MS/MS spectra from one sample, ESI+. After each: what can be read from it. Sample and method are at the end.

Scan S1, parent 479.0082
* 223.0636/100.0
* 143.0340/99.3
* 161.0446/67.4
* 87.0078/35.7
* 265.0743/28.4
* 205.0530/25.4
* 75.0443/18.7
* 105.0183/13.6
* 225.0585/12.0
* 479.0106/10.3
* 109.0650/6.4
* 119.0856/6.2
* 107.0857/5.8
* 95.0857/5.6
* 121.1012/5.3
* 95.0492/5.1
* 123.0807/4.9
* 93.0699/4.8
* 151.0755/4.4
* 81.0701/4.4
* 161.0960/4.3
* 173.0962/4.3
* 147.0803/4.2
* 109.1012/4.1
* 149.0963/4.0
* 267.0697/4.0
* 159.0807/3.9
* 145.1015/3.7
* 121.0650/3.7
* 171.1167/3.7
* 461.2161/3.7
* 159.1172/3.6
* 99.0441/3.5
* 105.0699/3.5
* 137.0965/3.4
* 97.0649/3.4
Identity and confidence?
By mass alone: 161.0446 C6H9O5+, 143.0340 C6H7O4+, 121.1012 C9H13+, 119.0856 C9H11+, 109.0650 C7H9O+, 107.0857 C8H11+, 105.0183 C3H5O4+, 95.0857 C7H11+, 95.0492 C6H7O+, 87.0078 C3H3O3+, 75.0443 C3H7O2+. No formula scored well. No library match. Eluted at 454 s.

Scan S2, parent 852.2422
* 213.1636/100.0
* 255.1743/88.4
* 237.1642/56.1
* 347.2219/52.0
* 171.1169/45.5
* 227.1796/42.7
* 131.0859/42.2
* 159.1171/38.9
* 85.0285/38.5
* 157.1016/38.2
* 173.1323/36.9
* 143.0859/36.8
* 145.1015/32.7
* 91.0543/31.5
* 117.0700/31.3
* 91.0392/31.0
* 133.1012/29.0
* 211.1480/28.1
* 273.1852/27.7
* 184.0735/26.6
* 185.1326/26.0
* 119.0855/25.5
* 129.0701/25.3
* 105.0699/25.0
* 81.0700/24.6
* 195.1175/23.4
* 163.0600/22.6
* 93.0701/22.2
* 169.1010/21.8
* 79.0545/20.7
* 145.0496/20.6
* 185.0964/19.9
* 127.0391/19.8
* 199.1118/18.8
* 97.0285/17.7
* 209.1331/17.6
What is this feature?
By mass alone: 173.1323 C13H17+, 171.1169 C13H15+, 169.1010 C13H13+, 163.0600 C6H11O5+, 159.1171 C12H15+, 157.1016 C12H13+, 145.1015 C11H13+, 145.0496 C6H9O4+, 143.0859 C11H11+, 133.1012 C10H13+, 131.0859 C10H11+, 129.0701 C10H9+, 127.0391 C6H7O3+, 119.0855 C9H11+, 117.0700 C9H9+, 105.0699 C8H9+, 97.0285 C5H5O2+, 93.0701 C7H9+, 91.0543 C7H7+, 91.0392 C3H7O3+, 85.0285 C4H5O2+, 81.0700 C6H9+, 79.0545 C6H7+. Commonly read as 163.0600 (hexose oxonium), 91.0543 (benzyl or tropylium), though other structures fit. No formula scored well. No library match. Eluted at 577 s.

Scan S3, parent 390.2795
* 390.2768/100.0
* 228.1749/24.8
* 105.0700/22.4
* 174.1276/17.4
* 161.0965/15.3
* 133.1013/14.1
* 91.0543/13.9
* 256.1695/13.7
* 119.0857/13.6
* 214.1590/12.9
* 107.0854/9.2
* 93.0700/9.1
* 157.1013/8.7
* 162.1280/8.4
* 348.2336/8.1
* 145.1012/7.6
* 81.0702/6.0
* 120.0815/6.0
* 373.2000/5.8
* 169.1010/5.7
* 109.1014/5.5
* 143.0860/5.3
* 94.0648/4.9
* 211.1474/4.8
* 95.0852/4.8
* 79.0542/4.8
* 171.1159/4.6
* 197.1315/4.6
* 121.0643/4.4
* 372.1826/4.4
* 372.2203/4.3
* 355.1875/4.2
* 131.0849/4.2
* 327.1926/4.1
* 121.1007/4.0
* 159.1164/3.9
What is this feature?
Mass differences fit C3H6 to 348.2336. Ranked ion formulas (unconfirmed): C27H36NO+ 0.82. The first would be C27H35NO as [M+H]+. If C27H36NO+: fragments: 256.1695 C17H22NO+, 228.1749 C16H22N+, 214.1590 C15H20N+, 211.1474 C16H19+, 174.1276 C12H16N+, 169.1010 C13H13+, 162.1280 C11H16N+, 161.0965 C11H13O+, 159.1164 C12H15+, 157.1013 C12H13+, 145.1012 C11H13+, 143.0860 C11H11+, 133.1013 C10H13+, 131.0849 C10H11+, 121.1007 C9H13+, 121.0643 C8H9O+, 120.0815 C8H10N+, 119.0857 C9H11+, 109.1014 C8H13+, 107.0854 C8H11+, 105.0700 C8H9+, 95.0852 C7H11+, 94.0648 C6H8N+, 93.0700 C7H9+, 91.0543 C7H7+, 81.0702 C6H9+, 79.0542 C6H7+. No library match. Eluted at 516 s.

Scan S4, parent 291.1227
* 291.1228/100.0 [C16H19O5+ (precursor)]
* 124.0757/78.3
* 235.0602/70.3 [C12H11O5+ loss of C4H8]
* 273.1125/54.1 [C16H17O4+ loss of H2O]
* 273.1851/44.2
* 273.1488/31.0
* 245.1539/27.5
* 85.0649/24.1 [C5H9O+]
* 189.0548/20.7 [C11H9O3+ loss of C5H10O2]
* 157.1013/20.5 [C12H13+ loss of C4H6O5]
* 231.1377/20.3
* 207.1381/19.6 [C13H19O2+ loss of C3O3]
* 171.1169/19.5 [C13H15+ loss of C3H4O5]
* 189.1274/19.0 [C13H17O+ loss of C3H2O4]
* 227.1070/18.5 [C15H15O2+ loss of CH2O2 + H2O]
* 185.1324/17.8 [C14H17+ loss of C2H2O5]
* 231.1012/17.5 [C14H15O3+ loss of C2H4O2]
* 207.0650/16.6 [C11H11O4+ loss of C5H8O]
* 199.1119/16.4 [C14H15O+ loss of C2H4O4]
* 119.0856/15.4 [C9H11+ loss of C7H8O5]
* 227.1428/15.0
* 185.0960/14.9 [C13H13O+ loss of C3H6O4]
* 217.1221/14.8 [C14H17O2+ loss of C2H2O3]
* 145.1013/14.6 [C11H13+ loss of C5H6O5]
* 107.0856/14.6 [C8H11+ loss of C8H8O5]
* 161.0599/14.6 [C10H9O2+ loss of C6H10O3]
* 159.1167/14.4 [C12H15+ loss of C4H4O5]
* 245.1174/14.1 [C15H17O3+ loss of CH2O2]
* 149.0962/13.4 [C10H13O+ loss of C6H6O4]
* 161.0961/13.4 [C11H13O+ loss of C5H6O4]
* 121.1013/13.1 [C9H13+ loss of C7H6O5]
* 109.0649/13.0 [C7H9O+ loss of C9H10O4]
* 81.0700/12.8 [C6H9+]
* 105.0698/12.7 [C8H9+ loss of C8H10O5]
* 203.1064/12.2 [C13H15O2+ loss of C3H4O3]
* 217.0497/12.2 [C12H9O4+ loss of C4H10O]
Best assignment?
Best ion formula, uncertain: C16H19O5+. Possibly formed in the source. Eluted at 403 s.

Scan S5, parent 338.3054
* 117.0547/100.0
* 338.3055/92.5 [C21H40NO2+ (precursor)]
* 268.2273/47.0 [C16H30NO2+ loss of C5H10]
* 138.1279/41.7 [C9H16N+]
* 168.1384/33.1 [C10H18NO+ loss of C11H22O]
* 143.1068/29.4 [C8H15O2+ loss of C13H25N]
* 270.2430/25.0 [C16H32NO2+ loss of C5H8]
* 238.2168/24.0 [C15H28NO+ loss of C6H12O]
* 161.0813/20.3
* 285.1851/18.6
* 170.1541/16.4 [C10H20NO+ loss of C11H20O]
* 114.0915/15.5 [C6H12NO+]
* 321.1695/15.2
* 85.0649/14.6 [C5H9O+]
* 84.0809/13.3 [C5H10N+]
* 303.1956/13.1
* 83.0858/12.3 [C6H11+]
* 254.2118/10.9 [C15H28NO2+ loss of C6H12]
* 321.2059/10.3
* 303.1594/10.1
* 100.0758/9.4 [C5H10NO+]
* 166.1593/8.9 [C11H20N+ loss of C10H20O2]
* 214.1805/7.3 [C12H24NO2+ loss of C9H16]
* 109.1012/6.4 [C8H13+]
* 275.1638/6.2
* 111.0805/5.7 [C7H11O+]
* 243.1385/5.3
* 107.0859/5.3 [C8H11+]
* 99.0805/5.1 [C6H11O+]
* 115.0755/5.1 [C6H11O2+]
* 95.0854/4.9 [C7H11+]
* 133.1011/4.7 [C10H13+]
* 121.1014/4.5 [C9H13+]
* 261.1484/4.3
* 93.0699/4.3 [C7H9+]
* 243.1746/4.2
Which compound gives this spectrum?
The ion is C21H40NO2+. Eluted at 509 s.

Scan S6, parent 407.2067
* 407.2069/100.0 [C22H31O7+ (precursor)]
* 389.1977/73.1
* 143.1179/57.2
* 107.0856/56.4 [C8H11+]
* 119.0856/49.4 [C9H11+]
* 371.1853/46.9 [C22H27O5+ loss of 2 H2O]
* 145.1012/45.0 [C11H13+]
* 95.0856/41.6 [C7H11+]
* 93.0700/40.3 [C7H9+]
* 81.0701/40.1 [C6H9+]
* 109.1012/39.0 [C8H13+]
* 109.0649/38.8 [C7H9O+]
* 105.0699/38.6 [C8H9+]
* 343.1910/38.2 [C21H27O4+ loss of CH2O2 + H2O]
* 121.1013/37.3 [C9H13+]
* 161.0962/37.2 [C11H13O+]
* 95.0491/36.7 [C6H7O+]
* 159.1167/35.8 [C12H15+]
* 269.1540/35.8 [C18H21O2+ loss of C4H10O5]
* 133.1011/35.4 [C10H13+]
* 283.1689/35.3 [C19H23O2+ loss of C3H8O5]
* 325.1805/35.1 [C21H25O3+ loss of CH6O4]
* 157.1013/35.1 [C12H13+]
* 171.1170/34.4 [C13H15+]
* 123.0806/34.4 [C8H11O+]
* 149.0962/34.4 [C10H13O+]
* 297.1849/33.9 [C20H25O2+ loss of C2H6O5]
* 147.0804/33.9 [C10H11O+]
* 175.1121/33.1 [C12H15O+]
* 329.1715/32.7
* 135.0806/31.7 [C9H11O+]
* 187.1115/31.4 [C13H15O+]
* 203.1071/31.1 [C13H15O2+]
* 329.1445/31.0
* 343.1540/30.9 [C20H23O5+ loss of C2H8O2]
* 173.0964/30.6 [C12H13O+]
Annotation?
Likely formula C22H30O7 ([M+H]+, ion C22H31O7+). Eluted at 445 s.
Possible structures for C22H30O7 [M+H]+ (probability): Picrasin E, COC1=CC(C)C2CC3OC(=O)CC4(O)C(C)C5OCOC5C(C2(C)C1=O)C34C (0.06); COC1=C(C)C2(O)CC(=O)OC3CC4C(C)CC(O)C(=O)C4(C)C(C)(C1=O)C32C (0.06); other (0.88)

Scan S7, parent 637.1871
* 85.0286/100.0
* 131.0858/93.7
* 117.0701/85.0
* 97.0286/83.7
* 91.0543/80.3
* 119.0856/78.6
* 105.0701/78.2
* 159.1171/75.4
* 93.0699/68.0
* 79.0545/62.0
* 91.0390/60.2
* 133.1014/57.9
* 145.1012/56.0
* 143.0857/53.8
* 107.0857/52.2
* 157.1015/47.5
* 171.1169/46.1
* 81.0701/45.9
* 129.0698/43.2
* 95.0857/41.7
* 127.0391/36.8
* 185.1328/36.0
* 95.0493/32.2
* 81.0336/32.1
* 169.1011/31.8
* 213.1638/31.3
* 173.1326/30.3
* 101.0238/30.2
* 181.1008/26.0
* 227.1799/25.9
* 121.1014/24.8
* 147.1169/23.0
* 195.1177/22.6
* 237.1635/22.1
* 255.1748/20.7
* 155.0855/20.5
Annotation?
By mass alone: 173.1326 C13H17+, 171.1169 C13H15+, 169.1011 C13H13+, 159.1171 C12H15+, 157.1015 C12H13+, 155.0855 C12H11+, 147.1169 C11H15+, 145.1012 C11H13+, 143.0857 C11H11+, 133.1014 C10H13+, 131.0858 C10H11+, 129.0698 C10H9+, 127.0391 C6H7O3+, 121.1014 C9H13+, 119.0856 C9H11+, 117.0701 C9H9+, 107.0857 C8H11+, 105.0701 C8H9+, 101.0238 C4H5O3+, 97.0286 C5H5O2+, 95.0857 C7H11+, 95.0493 C6H7O+, 93.0699 C7H9+, 91.0543 C7H7+, 91.0390 C3H7O3+, 85.0286 C4H5O2+, 81.0701 C6H9+, 81.0336 C5H5O+, 79.0545 C6H7+. Commonly read as 91.0543 (benzyl or tropylium), though other structures fit. Ranked ion formulas (unconfirmed): C28H33N2O15+ 0.44. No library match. Eluted at 527 s.

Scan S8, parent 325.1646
* 83.0492/100.0 [C5H7O+]
* 226.1915/85.1
* 152.1434/84.7
* 251.2117/74.9
* 212.1757/63.6
* 127.0753/61.9 [C7H11O2+ loss of C10H14O4]
* 307.1539/51.8 [C17H23O5+ loss of H2O]
* 233.1171/49.3 [C14H17O3+ loss of C3H8O3]
* 170.1540/46.3
* 252.1958/39.3
* 247.1329/37.9 [C15H19O3+ loss of C2H6O3]
* 261.1487/36.5 [C16H21O3+ loss of CH2O2 + H2O]
* 109.0648/30.6 [C7H9O+]
* 187.1118/29.7 [C13H15O+ loss of C4H10O5]
* 289.1434/28.9 [C17H21O4+ loss of 2 H2O]
* 325.1647/28.7 [C17H25O6+ (precursor)]
* 275.1277/28.5 [C16H19O4+ loss of CH6O2]
* 219.1380/25.9 [C14H19O2+ loss of C3H6O4]
* 205.1221/24.9 [C13H17O2+ loss of C4H8O4]
* 107.0855/24.4 [C8H11+]
* 159.1167/24.2 [C12H15+ loss of C5H10O6]
* 177.0910/24.0 [C11H13O2+ loss of C6H12O4]
* 119.0856/23.3 [C9H11+]
* 229.1224/23.3 [C15H17O2+ loss of C2H8O4]
* 149.0961/23.1 [C10H13O+ loss of C7H12O5]
* 81.0700/23.0 [C6H9+]
* 139.0754/22.9 [C8H11O2+ loss of C9H14O4]
* 121.0648/22.1 [C8H9O+]
* 191.1065/20.8 [C12H15O2+ loss of C5H10O4]
* 233.1528/20.7 [C15H21O2+ loss of C2H4O4]
* 201.1274/20.2 [C14H17O+ loss of C3H8O5]
* 279.1593/19.8 [C16H23O4+ loss of CH2O2]
* 133.1013/19.8 [C10H13+ loss of C7H12O6]
* 121.1012/19.5 [C9H13+]
* 173.0961/19.2 [C12H13O+ loss of C5H12O5]
* 173.1324/18.6 [C13H17+ loss of C4H8O6]
What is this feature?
Likely formula C17H24O6 ([M+H]+, ion C17H25O6+). Eluted at 397 s.

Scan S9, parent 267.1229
* 107.0493/100.0 [C7H7O+ loss of C7H12O4]
* 267.1234/53.0 [C14H19O5+ (precursor)]
* 137.0599/24.6 [C8H9O2+ loss of C6H10O3]
* 83.0493/17.9 [C5H7O+ loss of C9H12O4]
* 249.1483/12.8
* 101.0599/10.6 [C5H9O2+ loss of C9H10O3]
* 235.0969/10.0 [C13H15O4+ loss of CH4O]
* 189.1276/9.1 [C13H17O+ loss of CH2O4]
* 175.0755/8.8 [C11H11O2+ loss of C3H8O3]
* 107.0856/8.8 [C8H11+ loss of C6H8O5]
* 207.1375/8.4
* 119.0857/8.3 [C9H11+ loss of C5H8O5]
* 147.1169/8.0 [C11H15+ loss of C3H4O5]
* 235.1329/7.9
* 133.1012/7.2 [C10H13+ loss of C4H6O5]
* 121.0649/7.0 [C8H9O+ loss of C6H10O4]
* 175.1120/6.9 [C12H15O+ loss of C2H4O4]
* 161.0963/6.8 [C11H13O+ loss of C3H6O4]
* 95.0856/6.6 [C7H11+ loss of C7H8O5]
* 159.0807/6.6 [C11H11O+ loss of C3H8O4]
* 109.0649/6.0 [C7H9O+ loss of C7H10O4]
* 161.1327/6.0 [C12H17+ loss of C2H2O5]
* 221.1535/6.0
* 123.0805/5.7 [C8H11O+ loss of C6H8O4]
* 165.0910/5.7 [C10H13O2+ loss of C4H6O3]
* 109.1012/5.5 [C8H13+ loss of C6H6O5]
* 81.0702/5.5 [C6H9+ loss of C8H10O5]
* 189.0912/5.4 [C12H13O2+ loss of C2H6O3]
* 193.1220/5.4 [C12H17O2+ loss of C2H2O3]
* 105.0700/5.1 [C8H9+ loss of C6H10O5]
* 121.1013/5.0 [C9H13+ loss of C5H6O5]
* 93.0700/5.0 [C7H9+ loss of C7H10O5]
* 231.1382/4.9
* 193.0860/4.8 [C11H13O3+ loss of C3H6O2]
* 157.1014/4.6 [C12H13+ loss of C2H6O5]
* 207.1009/4.6 [C12H15O3+ loss of C2H4O2]
What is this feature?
The ion is C14H19O5+. A better scan would help confirm this. Eluted at 560 s.

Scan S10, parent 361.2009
* 361.1998/100.0 [C21H29O5+ (precursor)]
* 329.1748/35.0 [C20H25O4+ loss of CH4O]
* 343.1904/31.9 [C21H27O4+ loss of H2O]
* 95.0856/27.4 [C7H11+]
* 207.1011/27.2 [C12H15O3+ loss of C9H14O2]
* 107.0857/26.5 [C8H11+]
* 315.1109/26.0
* 283.1696/24.5 [C19H23O2+ loss of C2H6O3]
* 93.0699/24.0 [C7H9+]
* 145.1011/24.0 [C11H13+]
* 171.1170/23.5 [C13H15+ loss of C8H14O5]
* 119.0857/23.1 [C9H11+]
* 159.1165/23.0 [C12H15+]
* 133.1012/22.8 [C10H13+]
* 109.1013/21.1 [C8H13+]
* 81.0700/20.7 [C6H9+]
* 147.0805/20.2 [C10H11O+]
* 157.1010/19.4 [C12H13+]
* 105.0699/19.1 [C8H9+]
* 121.1012/19.0 [C9H13+]
* 315.1951/18.9 [C20H27O3+ loss of CH2O2]
* 147.1168/18.4 [C11H15+]
* 199.1479/17.9 [C15H19+ loss of C6H10O5]
* 173.1325/17.8 [C13H17+ loss of C8H12O5]
* 123.0807/17.8 [C8H11O+]
* 149.0965/17.7 [C10H13O+]
* 95.0491/17.7 [C6H7O+]
* 343.2271/17.6
* 135.0804/17.4 [C9H11O+]
* 301.1802/17.4 [C19H25O3+ loss of C2H4O2]
* 269.1538/16.8 [C18H21O2+ loss of C3H8O3]
* 325.2163/16.5
* 109.0650/15.8 [C7H9O+]
* 311.1649/15.4 [C20H23O3+ loss of CH6O2]
* 175.1114/15.1 [C12H15O+ loss of C9H14O4]
* 91.0543/14.9 [C7H7+]
What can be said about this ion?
The ion is C21H29O5+. A better scan would help confirm this. Eluted at 566 s.

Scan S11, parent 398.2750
* 131.0704/100.0 [C6H11O3+]
* 141.0911/26.3 [C8H13O2+]
* 103.0754/15.1 [C5H11O2+]
* 363.1809/12.7
* 117.0547/11.7 [C5H9O3+]
* 345.1705/8.6
* 363.1434/7.4
* 381.1544/7.3
* 317.1754/6.9
* 117.0911/6.5 [C6H13O2+]
* 335.1490/6.2
* 299.1643/5.5
* 317.1387/5.3
* 381.1927/5.2
* 285.1487/4.1
* 303.1594/4.1
* 189.1122/4.0 [C9H17O4+]
* 303.1233/4.0
* 289.1438/3.9
* 275.1282/3.5
* 349.1284/3.5
* 381.2499/3.5
* 398.2748/3.4 [C18H40NO8+ (precursor)]
* 345.1329/3.3
* 335.1864/3.3
* 229.1225/3.1
* 380.2435/3.0
* 327.1595/3.0
* 257.1544/2.9
* 321.1335/2.9
* 243.1373/2.8
* 285.1126/2.7
* 271.1332/2.6
* 97.0649/2.6
* 257.1169/2.6
* 119.0857/2.6
What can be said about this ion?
Likely formula C18H36O8 ([M+NH4]+, ion C18H40NO8+). A better scan would help confirm this. Eluted at 386 s.

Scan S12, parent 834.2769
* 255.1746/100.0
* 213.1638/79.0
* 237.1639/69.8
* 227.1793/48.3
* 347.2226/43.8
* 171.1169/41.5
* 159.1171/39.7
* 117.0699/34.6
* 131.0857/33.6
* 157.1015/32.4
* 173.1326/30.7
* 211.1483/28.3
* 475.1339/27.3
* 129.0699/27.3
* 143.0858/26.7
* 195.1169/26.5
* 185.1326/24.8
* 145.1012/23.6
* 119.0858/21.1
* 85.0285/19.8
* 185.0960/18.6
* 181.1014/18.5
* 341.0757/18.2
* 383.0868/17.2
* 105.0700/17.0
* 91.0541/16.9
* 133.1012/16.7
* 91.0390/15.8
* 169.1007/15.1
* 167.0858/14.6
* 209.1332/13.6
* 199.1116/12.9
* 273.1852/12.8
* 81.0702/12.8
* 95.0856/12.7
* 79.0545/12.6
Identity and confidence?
By mass alone: 173.1326 C13H17+, 171.1169 C13H15+, 167.0858 C13H11+, 159.1171 C12H15+, 157.1015 C12H13+, 145.1012 C11H13+, 143.0858 C11H11+, 133.1012 C10H13+, 131.0857 C10H11+, 129.0699 C10H9+, 119.0858 C9H11+, 117.0699 C9H9+, 105.0700 C8H9+, 95.0856 C7H11+, 91.0541 C7H7+, 91.0390 C3H7O3+, 85.0285 C4H5O2+, 81.0702 C6H9+, 79.0545 C6H7+. Commonly read as 91.0541 (benzyl or tropylium), though other structures fit. No formula scored well. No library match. Eluted at 496 s.

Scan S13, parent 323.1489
* 126.0914/100.0
* 235.1329/72.2 [C14H19O3+ loss of C3H4O3]
* 291.1703/62.5
* 323.1480/56.8 [C17H23O6+ (precursor)]
* 305.1386/49.3 [C17H21O5+ loss of H2O]
* 305.1750/43.8
* 259.1333/43.3 [C16H19O3+ loss of CH2O2 + H2O]
* 166.0864/40.2
* 217.1223/35.8 [C14H17O2+ loss of C3H6O4]
* 83.0857/35.4 [C6H11+]
* 277.1438/34.6 [C16H21O4+ loss of CH2O2]
* 231.1379/34.4 [C15H19O2+ loss of C2H4O4]
* 287.1644/34.1
* 245.1176/28.8 [C15H17O3+ loss of C2H6O3]
* 287.1280/26.9 [C17H19O4+ loss of 2 H2O]
* 259.1693/26.8
* 175.1118/26.8 [C12H15O+ loss of C5H8O5]
* 159.1170/26.0 [C12H15+ loss of C5H8O6]
* 199.1117/25.8 [C14H15O+ loss of C3H8O5]
* 203.1065/25.1 [C13H15O2+ loss of C4H8O4]
* 157.1012/23.3 [C12H13+ loss of C5H10O6]
* 145.1012/22.7 [C11H13+ loss of C6H10O6]
* 173.1325/22.7 [C13H17+ loss of C4H6O6]
* 161.0961/22.6 [C11H13O+ loss of C6H10O5]
* 171.1168/22.5 [C13H15+ loss of C4H8O6]
* 213.1275/22.1 [C15H17O+ loss of C2H6O5]
* 151.0755/21.7 [C9H11O2+ loss of C8H12O4]
* 189.1273/21.4 [C13H17O+ loss of C4H6O5]
* 109.0649/20.5 [C7H9O+]
* 133.1012/20.5 [C10H13+ loss of C7H10O6]
* 245.1539/20.0 [C16H21O2+ loss of CH2O4]
* 119.0855/19.7 [C9H11+]
* 107.0855/19.5 [C8H11+]
* 121.1012/19.4 [C9H13+]
* 263.1279/19.2 [C15H19O4+ loss of C2H4O2]
* 189.0911/18.7 [C12H13O2+ loss of C5H10O4]
Which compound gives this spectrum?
Likely formula C17H22O6 ([M+H]+, ion C17H23O6+). Eluted at 375 s.

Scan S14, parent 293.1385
* 293.1393/100.0 [C16H21O5+ (precursor)]
* 275.1290/57.8
* 247.1338/49.6 [C15H19O3+ loss of CH2O2]
* 187.1119/43.7 [C13H15O+ loss of C3H6O4]
* 275.1651/39.4
* 229.1225/37.8 [C15H17O2+ loss of CH2O2 + H2O]
* 159.1170/37.4 [C12H15+ loss of C4H6O5]
* 233.1166/37.0 [C14H17O3+ loss of C2H4O2]
* 145.1013/30.8 [C11H13+ loss of C5H8O5]
* 173.0963/30.2 [C12H13O+ loss of C4H8O4]
* 205.1221/30.0 [C13H17O2+ loss of C3H4O3]
* 215.1068/29.7 [C14H15O2+ loss of C2H6O3]
* 119.0856/29.7 [C9H11+ loss of C7H10O5]
* 201.1274/29.5 [C14H17O+ loss of C2H4O4]
* 221.0811/24.9 [C12H13O4+ loss of C4H8O]
* 173.1327/24.7 [C13H17+ loss of C3H4O5]
* 131.0855/23.5 [C10H11+ loss of C6H10O5]
* 219.1380/23.4 [C14H19O2+ loss of C2H2O3]
* 133.1011/23.2 [C10H13+ loss of C6H8O5]
* 247.1702/22.6
* 107.0856/22.4 [C8H11+ loss of C8H10O5]
* 257.1543/22.4
* 191.1065/21.1 [C12H15O2+ loss of C4H6O3]
* 159.0805/21.1 [C11H11O+ loss of C5H10O4]
* 161.0963/20.9 [C11H13O+ loss of C5H8O4]
* 109.0649/20.8 [C7H9O+ loss of C9H12O4]
* 157.1012/20.3 [C12H13+ loss of C4H8O5]
* 257.1179/20.2 [C16H17O3+ loss of 2 H2O]
* 229.1581/19.9
* 177.0911/19.8 [C11H13O2+ loss of C5H8O3]
* 201.0913/19.8 [C13H13O2+ loss of C3H8O3]
* 105.0700/19.7 [C8H9+ loss of C8H12O5]
* 95.0856/18.8 [C7H11+ loss of C9H10O5]
* 147.0805/18.7 [C10H11O+ loss of C6H10O4]
* 135.0803/18.6 [C9H11O+ loss of C7H10O4]
* 233.1530/18.2
Best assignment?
The ion is C16H21O5+. Eluted at 387 s.

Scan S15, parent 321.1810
* 289.1549/100.0 [C16H21N2O3+ loss of CH4O]
* 303.1595/68.6
* 150.0551/66.0 [C8H8NO2+ loss of C9H17NO2]
* 275.1643/40.6
* 285.1488/40.3
* 257.1538/40.1
* 138.0915/36.1 [C8H12NO+ loss of C9H13NO3]
* 272.1282/34.9 [C16H18NO3+ loss of CH7NO]
* 122.0601/31.9 [C7H8NO+ loss of C10H17NO3]
* 261.1486/29.6 [C16H21O3+ loss of CH4N2O]
* 243.1383/27.8 [C16H19O2+ loss of CH6N2O2]
* 145.1013/26.7 [C11H13+ loss of C6H12N2O4]
* 173.0963/24.0 [C12H13O+ loss of C5H12N2O3]
* 161.0963/23.0 [C11H13O+ loss of C6H12N2O3]
* 201.1275/22.8 [C14H17O+ loss of C3H8N2O3]
* 97.0649/22.0 [C6H9O+]
* 159.1169/21.9 [C12H15+ loss of C5H10N2O4]
* 215.1431/21.7 [C15H19O+ loss of C2H6N2O3]
* 109.0649/21.4 [C7H9O+]
* 175.1119/20.9 [C12H15O+ loss of C5H10N2O3]
* 119.0856/20.8 [C9H11+]
* 187.1120/20.5 [C13H15O+ loss of C4H10N2O3]
* 133.1012/20.4 [C10H13+ loss of C7H12N2O4]
* 229.1226/20.3 [C15H17O2+ loss of C2H8N2O2]
* 173.1325/20.3 [C13H17+ loss of C4H8N2O4]
* 107.0855/19.8 [C8H11+]
* 164.0707/19.8 [C9H10NO2+ loss of C8H15NO2]
* 215.1080/19.4
* 95.0856/19.2 [C7H11+]
* 229.1585/19.1 [C16H21O+ loss of CH4N2O3]
* 171.1168/18.8 [C13H15+ loss of C4H10N2O4]
* 157.1013/18.7 [C12H13+ loss of C5H12N2O4]
* 140.1070/18.2 [C8H14NO+ loss of C9H11NO3]
* 121.1013/18.1 [C9H13+]
* 135.0806/17.5 [C9H11O+ loss of C8H14N2O3]
* 159.0809/17.3 [C11H11O+ loss of C6H14N2O3]
Annotation?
Best ion formula, uncertain: C17H25N2O4+. Eluted at 409 s.

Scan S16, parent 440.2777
* 184.0737/100.0 [C5H15NO4P+]
* 86.0967/10.3 [C5H12N+]
* 125.0001/5.4 [C2H6O4P+]
* 95.0857/4.1 [C7H11+]
* 119.0857/2.9
* 107.0857/2.7
* 133.1014/2.6
* 93.0702/2.6
* 121.1013/2.5
* 95.0491/2.3
* 109.1012/2.3
* 391.1741/2.3
* 405.1885/2.1
Identity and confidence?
Likely formula C20H42NO7P ([M+H]+, ion C20H43NO7P+). Likely class: Glycerophospholipids. Eluted at 515 s.

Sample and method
Source given for the study: environmental samples
MS platform: Q Exactive
Preparation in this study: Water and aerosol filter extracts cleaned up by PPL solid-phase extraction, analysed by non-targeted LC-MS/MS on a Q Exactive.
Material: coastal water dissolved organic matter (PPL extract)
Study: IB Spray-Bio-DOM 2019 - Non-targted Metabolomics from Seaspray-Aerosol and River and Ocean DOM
